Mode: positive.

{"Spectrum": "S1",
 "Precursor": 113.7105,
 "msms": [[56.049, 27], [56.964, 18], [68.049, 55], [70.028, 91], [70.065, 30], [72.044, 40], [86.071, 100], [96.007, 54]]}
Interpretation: Not annotated. It comes off at 67 s.

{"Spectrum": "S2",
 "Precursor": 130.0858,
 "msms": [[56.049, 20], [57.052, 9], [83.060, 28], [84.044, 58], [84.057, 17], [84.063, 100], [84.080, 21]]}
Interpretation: C6H12NO2+; most likely C6H11NO2 as [M+H]+. No structure assigned. Some main peaks are unassigned, so the spectrum may be mixed. It comes off at 67 s.

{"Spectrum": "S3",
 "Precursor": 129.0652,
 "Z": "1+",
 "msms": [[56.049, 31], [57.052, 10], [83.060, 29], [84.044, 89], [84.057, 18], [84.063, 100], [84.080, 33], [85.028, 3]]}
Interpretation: The ion is C5H9N2O2+. It comes off at 68 s.

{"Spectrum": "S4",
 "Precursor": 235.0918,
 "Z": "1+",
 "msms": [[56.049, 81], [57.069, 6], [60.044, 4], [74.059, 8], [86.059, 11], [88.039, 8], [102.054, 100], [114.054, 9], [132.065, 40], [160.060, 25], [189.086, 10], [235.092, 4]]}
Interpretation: Likely Ethylenediaminetriacetic acid, O=C(O)CNCCN(CC(=O)O)CC(=O)O (C8H14N2O6, [M+H]+). Likely class: Carboxylic acids and derivatives. It comes off at 69 s.
Possible structures for C8H14N2O6 [M+H]+ (probability): Ethylenediaminetriacetic acid, O=C(O)CNCCN(CC(=O)O)CC(=O)O, p=0.70; not listed, p=0.30
Peak assignments: m/z 56.049 C3H6N+; m/z 57.069 C4H9+; m/z 60.044 C2H6NO+; m/z 74.059 C3H8NO+; m/z 86.059 C4H8NO+; m/z 88.039 C3H6NO2+; m/z 102.054 C4H8NO2+; m/z 114.054 C5H8NO2+; m/z 132.065 C5H10NO3+; m/z 160.060 C6H10NO4+; m/z 189.086 C7H13N2O4+; m/z 235.092 C8H15N2O6+ precursor

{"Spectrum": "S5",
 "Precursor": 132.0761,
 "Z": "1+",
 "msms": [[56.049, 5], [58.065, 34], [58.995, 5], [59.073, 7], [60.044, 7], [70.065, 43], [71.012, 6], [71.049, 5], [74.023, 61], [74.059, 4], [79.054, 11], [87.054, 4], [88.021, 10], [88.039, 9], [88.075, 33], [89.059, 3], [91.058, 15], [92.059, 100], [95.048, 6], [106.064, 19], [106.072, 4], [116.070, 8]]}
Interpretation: The ion is C4H10N3O2+. This scan alone may not settle the call. It comes off at 69 s.

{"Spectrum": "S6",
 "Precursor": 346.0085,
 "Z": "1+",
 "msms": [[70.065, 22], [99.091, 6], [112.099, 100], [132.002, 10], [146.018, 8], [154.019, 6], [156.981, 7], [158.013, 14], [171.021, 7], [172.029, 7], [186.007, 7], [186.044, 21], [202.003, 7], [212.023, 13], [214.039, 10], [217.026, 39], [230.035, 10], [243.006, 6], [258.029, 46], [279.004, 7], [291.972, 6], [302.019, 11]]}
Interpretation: Reads as metal adduct ion. It comes off at 69 s.

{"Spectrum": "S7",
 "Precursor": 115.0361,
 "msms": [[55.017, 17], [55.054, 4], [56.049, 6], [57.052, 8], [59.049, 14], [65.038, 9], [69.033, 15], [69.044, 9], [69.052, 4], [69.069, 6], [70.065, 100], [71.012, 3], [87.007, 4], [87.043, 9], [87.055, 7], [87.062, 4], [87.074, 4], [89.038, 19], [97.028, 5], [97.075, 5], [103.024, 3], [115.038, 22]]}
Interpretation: By mass alone: 69.044 C3H5N2+, 59.049 C3H7O+. It comes off at 69 s.

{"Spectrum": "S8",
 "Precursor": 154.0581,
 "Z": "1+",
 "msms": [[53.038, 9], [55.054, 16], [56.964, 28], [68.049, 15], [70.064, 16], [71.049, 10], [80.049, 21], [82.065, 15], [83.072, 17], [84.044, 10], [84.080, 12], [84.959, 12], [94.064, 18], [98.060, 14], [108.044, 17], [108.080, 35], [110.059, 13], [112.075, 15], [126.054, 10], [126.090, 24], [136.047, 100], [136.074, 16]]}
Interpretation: The ion is C4H9N3NaO2+. This scan alone may not settle the call. It comes off at 69 s.

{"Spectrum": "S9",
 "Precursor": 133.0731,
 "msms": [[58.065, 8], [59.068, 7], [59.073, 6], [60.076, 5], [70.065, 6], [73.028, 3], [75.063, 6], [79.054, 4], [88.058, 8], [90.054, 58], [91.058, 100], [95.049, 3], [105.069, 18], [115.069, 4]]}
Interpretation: By mass alone: 90.054 C3H8NO2+, 70.065 C4H8N+, 58.065 C3H8N+. It comes off at 70 s.

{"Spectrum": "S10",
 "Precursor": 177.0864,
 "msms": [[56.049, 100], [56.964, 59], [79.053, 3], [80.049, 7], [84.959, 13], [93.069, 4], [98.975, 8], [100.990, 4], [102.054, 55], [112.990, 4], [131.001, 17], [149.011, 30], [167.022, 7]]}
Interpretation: C6H13N2O4+; most likely C6H12N2O4 as [M+H]+. No structure assigned. Likely class: Carboxylic acids and derivatives. It comes off at 70 s.
Possible structures for C6H12N2O4 [M+H]+ (probability): Ethylenediaminediacetic acid, O=C(O)CNCCNCC(=O)O, p=0.44; 2-amino-4-(2-aminoacetyl)oxybutanoic acid, NCC(=O)OCCC(N)C(=O)O, p=0.19; 2-amino-3-(carboxymethylamino)butanoic acid, CC(NCC(=O)O)C(N)C(=O)O, p=0.06; not listed, p=0.31
Peak assignments: m/z 56.049 C3H6N+; m/z 80.049 C5H6N+; m/z 102.054 C4H8NO2+

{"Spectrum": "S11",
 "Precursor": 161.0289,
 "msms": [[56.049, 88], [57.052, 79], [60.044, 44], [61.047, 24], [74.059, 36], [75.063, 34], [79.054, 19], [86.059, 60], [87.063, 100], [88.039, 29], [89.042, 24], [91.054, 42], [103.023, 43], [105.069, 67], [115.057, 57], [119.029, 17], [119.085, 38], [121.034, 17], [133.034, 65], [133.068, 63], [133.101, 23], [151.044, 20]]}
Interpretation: Losses from the precursor: CO to 133.034. It comes off at 70 s.

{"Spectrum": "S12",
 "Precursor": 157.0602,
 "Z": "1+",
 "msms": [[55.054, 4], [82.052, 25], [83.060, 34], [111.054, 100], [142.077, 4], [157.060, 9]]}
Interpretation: Likely O=C(O)C(O)Cc1c[nH]cn1 (C6H8N2O3, [M+H]+). Likely class: Azoles. It comes off at 71 s.
Possible structures for C6H8N2O3 [M+H]+ (probability): O=C(O)C(O)Cc1c[nH]cn1, p=0.81; not listed, p=0.19
Peak assignments: m/z 83.060 C4H7N2+; m/z 111.054 C5H7N2O+; m/z 157.060 C6H9N2O3+ precursor

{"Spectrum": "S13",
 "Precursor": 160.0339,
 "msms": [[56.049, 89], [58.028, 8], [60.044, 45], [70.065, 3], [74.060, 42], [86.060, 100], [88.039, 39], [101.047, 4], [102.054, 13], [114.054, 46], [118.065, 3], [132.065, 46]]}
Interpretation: By mass alone: 88.039 C3H6NO2+, 60.044 C2H6NO+, 58.028 C2H4NO+. It comes off at 71 s.

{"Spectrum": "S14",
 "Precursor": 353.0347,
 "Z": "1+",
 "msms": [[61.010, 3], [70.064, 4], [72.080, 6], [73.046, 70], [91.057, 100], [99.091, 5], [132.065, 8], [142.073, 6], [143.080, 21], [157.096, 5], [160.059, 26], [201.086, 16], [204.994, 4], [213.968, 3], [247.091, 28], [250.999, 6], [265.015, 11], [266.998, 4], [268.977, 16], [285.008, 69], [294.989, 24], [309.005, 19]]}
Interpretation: By mass alone: 143.080 C6H11N2O2+, 132.065 C5H10NO3+, 99.091 C5H11N2+, 72.080 C4H10N+. It comes off at 71 s.

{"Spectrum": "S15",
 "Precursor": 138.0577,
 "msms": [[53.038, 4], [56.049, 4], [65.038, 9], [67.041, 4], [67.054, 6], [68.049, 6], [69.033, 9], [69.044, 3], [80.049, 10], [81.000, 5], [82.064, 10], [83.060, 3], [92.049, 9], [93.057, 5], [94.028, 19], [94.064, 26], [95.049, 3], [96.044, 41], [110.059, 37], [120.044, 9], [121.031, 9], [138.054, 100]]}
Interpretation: Losses from the precursor: NH3 to 121.031. It comes off at 72 s.

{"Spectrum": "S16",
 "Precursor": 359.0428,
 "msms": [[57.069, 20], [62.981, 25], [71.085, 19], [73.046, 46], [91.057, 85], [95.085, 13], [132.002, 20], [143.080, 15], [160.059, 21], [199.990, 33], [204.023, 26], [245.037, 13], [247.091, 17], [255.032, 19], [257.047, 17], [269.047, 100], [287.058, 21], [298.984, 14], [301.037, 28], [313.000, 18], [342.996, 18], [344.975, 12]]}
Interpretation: Losses from the precursor: C2H6O to 313.000. By mass alone: 143.080 C6H11N2O2+, 95.085 C7H11+, 71.085 C5H11+, 57.069 C4H9+. It comes off at 72 s.

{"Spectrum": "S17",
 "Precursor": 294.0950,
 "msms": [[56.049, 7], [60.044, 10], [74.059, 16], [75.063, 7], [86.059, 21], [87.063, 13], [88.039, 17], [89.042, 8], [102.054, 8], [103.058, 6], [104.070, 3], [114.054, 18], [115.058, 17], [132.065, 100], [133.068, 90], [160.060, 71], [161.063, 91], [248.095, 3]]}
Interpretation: By mass alone: 160.060 C6H10NO4+, 132.065 C5H10NO3+, 114.054 C5H8NO2+, 102.054 C4H8NO2+, 88.039 C3H6NO2+, 86.059 C4H8NO+, 74.059 C3H8NO+, 60.044 C2H6NO+, 56.049 C3H6N+. It comes off at 72 s.

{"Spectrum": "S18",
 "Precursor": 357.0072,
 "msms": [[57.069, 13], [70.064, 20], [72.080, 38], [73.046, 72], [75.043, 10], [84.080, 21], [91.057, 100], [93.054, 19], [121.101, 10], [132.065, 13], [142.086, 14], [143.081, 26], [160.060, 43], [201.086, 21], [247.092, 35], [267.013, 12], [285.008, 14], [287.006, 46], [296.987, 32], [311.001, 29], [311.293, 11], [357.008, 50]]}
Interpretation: Losses from the precursor: CH2O2 to 311.001. By mass alone: 143.081 C6H11N2O2+, 132.065 C5H10NO3+, 121.101 C9H13+, 93.054 C3H9O3+, 84.080 C5H10N+, 75.043 C3H7O2+, 72.080 C4H10N+, 70.064 C4H8N+, 57.069 C4H9+. Often a marker: 84.080 (lysine or pipecolate immonium), 70.064 (proline immonium); isomers are possible. It comes off at 72 s.

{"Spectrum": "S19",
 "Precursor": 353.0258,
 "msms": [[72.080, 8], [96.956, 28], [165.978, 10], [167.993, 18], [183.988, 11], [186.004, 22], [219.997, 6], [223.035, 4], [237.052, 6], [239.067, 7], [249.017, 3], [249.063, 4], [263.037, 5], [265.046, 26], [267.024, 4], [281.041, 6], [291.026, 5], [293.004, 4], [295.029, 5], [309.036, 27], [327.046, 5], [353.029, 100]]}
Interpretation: Probably not a sample metabolite as such: calcium adduct ion, CaC10H14N2O8Na+. It comes off at 72 s.

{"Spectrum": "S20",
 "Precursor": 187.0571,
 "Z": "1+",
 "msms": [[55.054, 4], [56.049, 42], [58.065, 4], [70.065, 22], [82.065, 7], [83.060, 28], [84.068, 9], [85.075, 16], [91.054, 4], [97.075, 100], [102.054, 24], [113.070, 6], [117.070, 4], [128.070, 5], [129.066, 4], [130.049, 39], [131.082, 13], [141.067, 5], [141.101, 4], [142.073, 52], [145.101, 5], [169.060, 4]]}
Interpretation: By mass alone: 130.049 C5H8NO3+, 113.070 C5H9N2O+, 83.060 C4H7N2+, 82.065 C5H8N+, 56.049 C3H6N+. It comes off at 73 s.

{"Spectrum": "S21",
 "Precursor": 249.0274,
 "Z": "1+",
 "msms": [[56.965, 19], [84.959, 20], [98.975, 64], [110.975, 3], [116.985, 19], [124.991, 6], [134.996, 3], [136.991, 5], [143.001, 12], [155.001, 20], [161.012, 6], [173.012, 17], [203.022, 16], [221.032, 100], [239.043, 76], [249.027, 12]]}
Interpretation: Probably not a sample metabolite as such: calcium adduct ion, CaC7H13O7+. It comes off at 73 s.

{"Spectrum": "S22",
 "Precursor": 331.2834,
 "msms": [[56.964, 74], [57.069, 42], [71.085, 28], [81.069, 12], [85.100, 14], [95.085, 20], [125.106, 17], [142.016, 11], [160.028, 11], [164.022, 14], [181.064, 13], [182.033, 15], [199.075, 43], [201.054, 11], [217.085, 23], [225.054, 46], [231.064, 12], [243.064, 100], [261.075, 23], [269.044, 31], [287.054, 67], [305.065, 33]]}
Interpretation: The ion is C19H39O4+. Some main peaks are unassigned, so the spectrum may be mixed. It comes off at 73 s.

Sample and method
Organism: Homo sapiens
Instrument: Orbitrap Fusion Lumos
Study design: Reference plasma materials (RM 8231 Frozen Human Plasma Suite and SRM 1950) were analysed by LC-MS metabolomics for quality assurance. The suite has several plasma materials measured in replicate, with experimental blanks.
Extract: cold ethanol protein precipitation
Method: C18 HSS T3, positive mode
Group: suite 3 material C
Material: plasma (NIST RM 8231 suite)
Title: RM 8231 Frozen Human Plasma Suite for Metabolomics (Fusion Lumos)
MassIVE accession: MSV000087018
